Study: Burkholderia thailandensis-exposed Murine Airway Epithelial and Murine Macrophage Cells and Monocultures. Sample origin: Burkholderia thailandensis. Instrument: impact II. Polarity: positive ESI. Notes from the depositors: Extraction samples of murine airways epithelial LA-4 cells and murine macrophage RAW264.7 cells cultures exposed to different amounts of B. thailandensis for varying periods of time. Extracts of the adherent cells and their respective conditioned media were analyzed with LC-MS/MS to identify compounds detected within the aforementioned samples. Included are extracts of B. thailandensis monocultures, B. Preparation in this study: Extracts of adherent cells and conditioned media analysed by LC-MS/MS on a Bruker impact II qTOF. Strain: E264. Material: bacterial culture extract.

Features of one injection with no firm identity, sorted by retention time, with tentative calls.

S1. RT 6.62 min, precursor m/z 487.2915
70.0646 <263> [C4H8N+]  105.0696 <139> [C8H9+]  116.0709 <49> [C5H10NO2+]  127.0864 <46> [C6H11N2O+]  132.0809 <566> [C9H10N+]  146.0952 <21>  188.1437 <723> [C13H18N+]  189.1467 <75>  215.1394 <826> [C10H19N2O3+]  229.1339 <334> [C14H17N2O+]  245.1652 <302> [C15H21N2O+]  273.1606 <253> [C16H21N2O2+]  374.2083 <131> [C20H28N3O4+]  487.2915 <1000> [C26H39N4O5+ (precursor)]
What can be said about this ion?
Ion C26H39N4O5+, likely [M+H]+ of C26H38N4O5; structure open. (p = 0.77)

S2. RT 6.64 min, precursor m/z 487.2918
70.0646 <388> [C4H8N+]  86.0963 <23>  98.0965 <45> [C6H12N+]  105.0697 <184> [C8H9+]  116.0710 <26>  127.0868 <49> [C6H11N2O+]  132.0808 <778> [C9H10N+]  160.0760 <41> [C10H10NO+]  188.1438 <1000> [C13H18N+]  189.1471 <123>  215.1393 <928> [C10H19N2O3+]  217.1707 <52> [C14H21N2+]  229.1339 <430> [C14H17N2O+]  245.1652 <411> [C15H21N2O+]  257.1293 <56> [C15H17N2O2+]  273.1603 <263> [C16H21N2O2+]  374.2073 <146> [C20H28N3O4+]  487.2911 <945> [C26H39N4O5+ (precursor)]
Identity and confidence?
Ion C26H39N4O5+, likely [M+H]+ of C26H38N4O5; structure open. (p = 0.77)

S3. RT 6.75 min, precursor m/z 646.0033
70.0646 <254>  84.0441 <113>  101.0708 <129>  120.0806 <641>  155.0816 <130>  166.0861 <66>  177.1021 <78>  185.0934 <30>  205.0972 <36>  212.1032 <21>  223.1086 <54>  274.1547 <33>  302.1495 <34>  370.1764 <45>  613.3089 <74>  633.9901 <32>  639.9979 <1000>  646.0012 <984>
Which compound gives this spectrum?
Small ions: 155.0816 C7H11N2O2+, 120.0806 C8H10N+, 101.0708 C4H9N2O+, 84.0441 C4H6NO+. Often a marker: 120.0806 (phenylalanine immonium); isomers are possible. Formula: undetermined. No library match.

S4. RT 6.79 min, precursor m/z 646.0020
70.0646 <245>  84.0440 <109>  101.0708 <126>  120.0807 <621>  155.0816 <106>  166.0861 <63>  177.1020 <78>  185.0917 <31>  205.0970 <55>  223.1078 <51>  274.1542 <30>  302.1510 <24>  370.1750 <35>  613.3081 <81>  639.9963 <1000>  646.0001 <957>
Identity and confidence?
Small ions: 155.0816 C7H11N2O2+, 120.0807 C8H10N+, 101.0708 C4H9N2O+, 84.0440 C4H6NO+. Often a marker: 120.0807 (phenylalanine immonium); isomers are possible. Formula: undetermined. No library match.

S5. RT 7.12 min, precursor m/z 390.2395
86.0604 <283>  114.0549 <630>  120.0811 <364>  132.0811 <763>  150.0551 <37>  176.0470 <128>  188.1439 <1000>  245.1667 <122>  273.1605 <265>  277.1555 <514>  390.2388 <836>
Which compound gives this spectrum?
Formula candidates: C21H32N3O4+ (score 0.64, explains 94%). If right, neutral C21H31N3O4, [M+H]+. Under C21H32N3O4+: peaks explained: 277.1555 C15H21N2O3+, 273.1605 C16H21N2O2+, 188.1439 C13H18N+, 132.0811 C9H10N+, 120.0811 C8H10N+, 114.0549 C5H8NO2+, 86.0604 C4H8NO+. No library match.

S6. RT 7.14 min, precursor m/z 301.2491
84.0804 <752> [C5H10N+]  129.1022 <323> [C6H13N2O+]  173.0831 <58>  282.1871 <43>  301.2487 <1000> [C16H33N2O3+ (precursor)]
What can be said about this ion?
[M+H]+ of C16H32N2O3; a weak lead is Lys-C10:0, CCCCCCCCCC(=O)NC(CCCCN)C(=O)O or something close to it. Likely class: Carboxylic acids and derivatives. (p = 0.53).
Possible structures for C16H32N2O3 [M+H]+ (probability): C10:0 N-Acyl Lysine, CCCCCCCCCC(=O)NCCCCC(N)C(=O)O (30%); Lys-C10:0, CCCCCCCCCC(=O)NC(CCCCN)C(=O)O (21%); not listed (49%)

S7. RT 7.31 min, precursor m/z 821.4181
70.0649 <76> [C4H8N+]  155.0818 <109> [C7H11N2O2+]  183.1493 <153> [C10H19N2O+]  213.0867 <89> [C9H13N2O4+]  252.1345 <131> [C12H18N3O3+]  310.1400 <51> [C14H20N3O5+]  337.2245 <262>  365.2167 <117> [C17H33O8+]  429.2129 <173>  457.2080 <71>  793.4215 <59>  821.4166 <1000> [C41H57N8O10+ (precursor)]
Identity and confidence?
Ion C41H57N8O10+, likely [M+H]+ of C41H56N8O10; structure open. Likely class: Carboxylic acids and derivatives. (p = 0.89)

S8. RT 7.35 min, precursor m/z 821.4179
70.0650 <58> [C4H8N+]  155.0822 <120> [C7H11N2O2+]  183.1497 <138> [C10H19N2O+]  213.0874 <68>  240.1711 <47> [C12H22N3O2+]  252.1348 <111> [C12H18N3O3+]  310.1411 <50> [C15H16N7O+]  337.2242 <256> [C17H29N4O3+]  365.2199 <126> [C19H25N8+]  367.1608 <26>  429.2142 <161>  457.2091 <93>  793.4236 <72> [C40H57N8O9+ (CO lost)]  821.4173 <1000> [C41H57N8O10+ (precursor)]
Which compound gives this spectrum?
Ion C41H57N8O10+, likely [M+H]+ of C41H56N8O10; structure open. Likely class: Carboxylic acids and derivatives. (p = 0.89)

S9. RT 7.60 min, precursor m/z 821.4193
70.0651 <53> [C4H8N+]  155.0812 <92> [C7H11N2O2+]  183.1495 <134> [C10H19N2O+]  213.0876 <88>  252.1346 <90> [C12H18N3O3+]  310.1400 <64> [C14H20N3O5+]  337.2240 <224> [C17H29N4O3+]  365.2188 <100>  429.2137 <181>  457.2088 <75>  793.4245 <65> [C40H57N8O9+ (CO lost)]  821.4179 <1000> [C41H57N8O10+ (precursor)]
Annotation?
Ion C41H57N8O10+, likely [M+H]+ of C41H56N8O10; structure open. Likely class: Carboxylic acids and derivatives. (p = 0.89)

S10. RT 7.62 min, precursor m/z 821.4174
70.0647 <62> [C4H8N+]  155.0814 <169> [C7H11N2O2+]  185.0921 <157> [C8H13N2O3+]  213.0879 <119>  240.1715 <60> [C12H22N3O2+]  252.1356 <122> [C14H20O4+•]  310.1395 <57> [C14H20N3O5+]  327.1680 <40> [C15H19N8O+]  337.2250 <307>  429.2145 <214>  457.2096 <102> [C24H25N8O2+]  793.4215 <83>  821.4188 <1000> [C41H57N8O10+ (precursor)]
Which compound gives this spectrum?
Ion C41H57N8O10+, likely [M+H]+ of C41H56N8O10; structure open. Likely class: Carboxylic acids and derivatives. (p = 0.88)

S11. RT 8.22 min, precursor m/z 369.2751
84.0805 <54> [C5H10N+]  97.0647 <167> [C6H9O+]  125.0599 <1000> [C7H9O2+]  223.1701 <148> [C14H23O2+]  369.2759 <502> [C20H37N2O4+ (precursor)]
Annotation?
Ion C20H37N2O4+, likely [M+H]+ of C20H36N2O4; structure open. A better scan would help confirm this. (p = 0.72)

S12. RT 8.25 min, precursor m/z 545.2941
138.0536 <88> [C5H6N4O+•]  176.1291 <39> [C8H18NO3+]  237.1209 <125> [C10H18N2NaO3+]  349.1748 <195> [C18H25N2O5+]  448.2431 <199>  545.2952 <1000> [C26H42N4NaO7+ (precursor)]
Best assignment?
Ion C26H42N4NaO7+, likely [M+Na]+ of C26H42N4O7; structure open. A better scan would help confirm this. (p = 0.89)

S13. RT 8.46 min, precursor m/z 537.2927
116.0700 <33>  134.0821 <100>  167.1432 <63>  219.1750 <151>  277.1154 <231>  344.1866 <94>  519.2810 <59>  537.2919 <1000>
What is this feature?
Neutral losses: H2O to 519.2810. Small ions: 167.1432 C11H19O+. Formula: undetermined. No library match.

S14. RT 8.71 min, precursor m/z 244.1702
70.0647 <55> [C4H8N+]  120.0809 <82> [C8H10N+]  159.0681 <353> [C10H9NO+•]  173.0837 <186> [C11H11NO+•]  244.1703 <1000> [C16H22NO+ (precursor)]
Identity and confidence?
Ion C16H22NO+, likely [M+H]+ of C16H21NO; structure open. Likely class: Quinolines and derivatives. (p = 0.89).
Possible structures for C16H21NO [M+H]+ (probability): HHQ, CCCCCCCc1cc(=O)c2ccccc2[nH]1 (43%); 2-(5-methylhexyl)-1H-quinolin-4-one, CC(C)CCCCc1cc(=O)c2ccccc2[nH]1 (16%); not listed (41%)

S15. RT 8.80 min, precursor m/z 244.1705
118.0859 <56>  144.0809 <61> [C10H10N+]  159.0672 <53> [C10H9NO+•]  173.0833 <473> [C11H11NO+•]  244.1697 <1000> [C16H22NO+ (precursor)]
What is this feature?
Ion C16H22NO+, likely [M+H]+ of C16H21NO; structure open. Likely class: Quinolines and derivatives. (p = 0.76).
Possible structures for C16H21NO [M+H]+ (probability): 2-hexyl-1-methylquinolin-4-one, CCCCCCc1cc(=O)c2ccccc2n1C (35%); not listed (65%)

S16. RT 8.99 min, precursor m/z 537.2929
93.0695 <19>  99.0441 <20>  121.0650 <426> [C8H9O+]  163.1490 <17>  165.0410 <87> [C6H5N4O2+]  167.0570 <54> [C6H7N4O2+]  201.1642 <32> [C15H21+]  207.0518 <370> [C8H7N4O3+]  219.1749 <518> [C15H23O+]  247.0831 <135> [C11H11N4O3+]  273.0991 <63> [C13H13N4O3+]  299.0993 <174> [C11H15N4O6+]  341.1100 <156> [C13H17N4O7+]  367.2137 <31>  381.1408 <115> [C16H21N4O7+]  385.2248 <89> [C23H31NO4+•]  519.2819 <282> [C26H39N4O7+ (H2O lost)]  537.2914 <1000> [C26H41N4O8+ (precursor)]
Identity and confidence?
Ion C26H41N4O8+, likely [M+H]+ of C26H40N4O8; structure open. (p = 0.71)
